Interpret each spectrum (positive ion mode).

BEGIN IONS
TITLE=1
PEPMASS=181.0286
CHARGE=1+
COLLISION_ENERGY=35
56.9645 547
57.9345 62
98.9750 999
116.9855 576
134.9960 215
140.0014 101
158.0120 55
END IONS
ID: Reads as inorganic or metal-containing ion. Estimated probability 0.80. Elutes at 10.3 min.

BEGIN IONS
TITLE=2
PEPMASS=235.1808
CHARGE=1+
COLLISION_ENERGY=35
86.0961 999 C5H12N+
END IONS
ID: Likely formula C14H22N2O ([M+H]+, ion C14H23N2O+). Estimated probability 0.99. Elutes at 10.2 min.

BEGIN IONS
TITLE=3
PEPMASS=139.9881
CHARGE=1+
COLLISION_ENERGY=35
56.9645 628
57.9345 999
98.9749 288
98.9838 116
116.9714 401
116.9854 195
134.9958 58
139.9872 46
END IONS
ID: Reads as inorganic or metal-containing ion. Estimated probability 0.80. The spectrum may be mixed. Elutes at 10.3 min.

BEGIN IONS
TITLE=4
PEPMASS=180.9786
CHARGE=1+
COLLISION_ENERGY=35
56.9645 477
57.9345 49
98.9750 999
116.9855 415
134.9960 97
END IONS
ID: Reads as inorganic or metal-containing ion. Estimated probability 0.80. The spectrum may be mixed. Elutes at 10.3 min.

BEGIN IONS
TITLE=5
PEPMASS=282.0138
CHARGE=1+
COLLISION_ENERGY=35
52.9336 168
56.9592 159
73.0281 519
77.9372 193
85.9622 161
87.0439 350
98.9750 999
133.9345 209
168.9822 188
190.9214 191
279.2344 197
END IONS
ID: Reads as inorganic or metal-containing ion. Estimated probability 0.65. Elutes at 10.2 min.

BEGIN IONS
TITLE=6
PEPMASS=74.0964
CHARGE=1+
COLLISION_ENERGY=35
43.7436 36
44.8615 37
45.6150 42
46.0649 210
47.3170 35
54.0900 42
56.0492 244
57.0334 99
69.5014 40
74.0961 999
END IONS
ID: Composition C4H12N+; not identified further. Elutes at 10.4 min.

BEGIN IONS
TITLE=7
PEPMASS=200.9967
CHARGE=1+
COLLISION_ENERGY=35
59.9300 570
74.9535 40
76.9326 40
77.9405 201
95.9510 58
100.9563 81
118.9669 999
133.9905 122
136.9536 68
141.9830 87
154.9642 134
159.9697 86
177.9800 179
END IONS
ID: Reads as inorganic or metal-containing ion. Estimated probability 0.80. Elutes at 10.4 min.

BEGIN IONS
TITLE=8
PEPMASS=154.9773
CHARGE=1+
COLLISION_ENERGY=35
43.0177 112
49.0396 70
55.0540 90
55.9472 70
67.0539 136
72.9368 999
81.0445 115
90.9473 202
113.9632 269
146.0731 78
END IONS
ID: Reads as inorganic or metal-containing ion. Estimated probability 0.80. Elutes at 10.2 min.

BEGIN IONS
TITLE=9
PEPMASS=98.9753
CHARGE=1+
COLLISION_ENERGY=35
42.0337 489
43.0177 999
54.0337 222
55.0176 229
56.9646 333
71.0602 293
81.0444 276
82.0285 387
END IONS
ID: Mass differences fit C2H2O to 56.9646. No formula scored well. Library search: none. Elutes at 10.3 min.

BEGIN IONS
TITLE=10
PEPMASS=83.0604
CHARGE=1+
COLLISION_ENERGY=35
42.0336 999 C2H4N+
83.0600 79 C4H7N2+ precursor
END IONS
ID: Composition C4H7N2+; not identified further. Possibly formed in the source. Estimated probability 0.99. Elutes at 10.3 min.

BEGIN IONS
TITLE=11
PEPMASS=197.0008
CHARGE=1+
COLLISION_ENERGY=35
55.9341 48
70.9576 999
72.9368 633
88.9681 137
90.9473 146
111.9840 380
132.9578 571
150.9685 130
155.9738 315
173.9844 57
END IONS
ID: Reads as inorganic or metal-containing ion. Estimated probability 0.80. Elutes at 10.3 min.

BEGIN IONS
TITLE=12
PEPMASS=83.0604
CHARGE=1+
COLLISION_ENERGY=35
42.0336 999 C2H4N+
83.0600 104 C4H7N2+ precursor
END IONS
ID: Composition C4H7N2+; not identified further. Possibly formed in the source. Estimated probability 0.99. Elutes at 10.4 min.

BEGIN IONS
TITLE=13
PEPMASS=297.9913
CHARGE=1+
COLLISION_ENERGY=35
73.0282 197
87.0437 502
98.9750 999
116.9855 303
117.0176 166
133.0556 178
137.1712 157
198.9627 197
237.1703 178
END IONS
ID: Reads as inorganic or metal-containing ion. A better scan would help confirm this. Estimated probability 0.78. Elutes at 10.4 min.

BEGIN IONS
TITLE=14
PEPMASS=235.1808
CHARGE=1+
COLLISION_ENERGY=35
86.0961 999 C5H12N+
END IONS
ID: Likely formula C14H22N2O ([M+H]+, ion C14H23N2O+). Estimated probability 0.99. Elutes at 10.3 min.

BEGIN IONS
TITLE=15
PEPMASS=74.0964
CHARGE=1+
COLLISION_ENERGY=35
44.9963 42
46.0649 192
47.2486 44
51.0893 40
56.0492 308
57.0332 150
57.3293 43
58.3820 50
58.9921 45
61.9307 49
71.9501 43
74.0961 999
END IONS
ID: Composition C4H12N+; not identified further. Elutes at 10.3 min.

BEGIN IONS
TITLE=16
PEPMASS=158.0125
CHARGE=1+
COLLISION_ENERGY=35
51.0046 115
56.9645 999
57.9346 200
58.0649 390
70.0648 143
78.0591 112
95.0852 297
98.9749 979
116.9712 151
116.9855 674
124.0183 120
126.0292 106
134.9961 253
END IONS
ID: Reads as inorganic or metal-containing ion. Estimated probability 0.80. Elutes at 10.2 min.

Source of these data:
Sample origin: Homo sapiens
Acquired on: Thermo Orbitrap Fusion Lumos Tribrid
Time: day 28 after CAR T infusion
Treatment: CD19 CAR T cell therapy
Method: HILIC positive
Material: bone marrow serum
Clinical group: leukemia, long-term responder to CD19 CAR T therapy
Sample metadata: outcome: Long-term responders
Data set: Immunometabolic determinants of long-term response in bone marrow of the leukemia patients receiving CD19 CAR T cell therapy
